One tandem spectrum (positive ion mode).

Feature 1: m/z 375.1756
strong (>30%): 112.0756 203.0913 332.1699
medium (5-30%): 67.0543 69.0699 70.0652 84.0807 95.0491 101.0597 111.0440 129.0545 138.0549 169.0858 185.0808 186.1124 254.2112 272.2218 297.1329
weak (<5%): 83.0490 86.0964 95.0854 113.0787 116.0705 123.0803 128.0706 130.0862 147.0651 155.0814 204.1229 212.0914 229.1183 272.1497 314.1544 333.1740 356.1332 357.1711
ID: Mass differences fit HNCO to 332.1699. Ranked ion formulas (unconfirmed): C16H27N2O8+ (92% of fragment height). Top candidate: [M+H]+ of C16H26N2O8. Under C16H27N2O8+: peaks explained: 332.1699 C15H26NO7+, 297.1329 C15H21O6+, 272.1497 C13H22NO5+, 229.1183 C10H17N2O4+, 212.0914 C10H14NO4+, 203.0913 C9H15O5+, 186.1124 C9H16NO3+, 185.0808 C9H13O4+, 169.0858 C9H13O3+, 155.0814 C7H11N2O2+, 138.0549 C7H8NO2+, 129.0545 C6H9O3+, 112.0756 C6H10NO+, 111.0440 C6H7O2+, 101.0597 C5H9O2+, 95.0491 C6H7O+, 86.0964 C5H12N+, 84.0807 C5H10N+, 70.0652 C4H8N+, 69.0699 C5H9+, 67.0543 C5H7+. tR 2.8 min.

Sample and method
Source given for the study: built environment
Mass spectrometer: Q Exactive
Setting: research building
Material: metal surface swab
Extract: 50% ethanol
Method: C18 positive ESI Q Exactive Plus
Surface location: door_handle_lab
Project: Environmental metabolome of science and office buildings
